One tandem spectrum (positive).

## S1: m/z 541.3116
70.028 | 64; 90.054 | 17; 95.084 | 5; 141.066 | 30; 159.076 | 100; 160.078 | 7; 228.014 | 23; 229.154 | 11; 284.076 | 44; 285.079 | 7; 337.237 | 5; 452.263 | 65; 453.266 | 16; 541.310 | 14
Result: By mass alone: 159.076 C6H11N2O3+, 90.054 C3H8NO2+, 70.028 C3H4NO+. Ranked ion formulas (unconfirmed): C27H45N2O9+, score 0.31. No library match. Elutes at 571 s.

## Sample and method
Organism or sample type: Burkholderia
MS platform: impact
Sample: strain: Burkholderia cenocepacia C5424; medium: LB; extract: solid-phase extraction; time: 24 h
Data set: Burkholderia trimethoprim LB
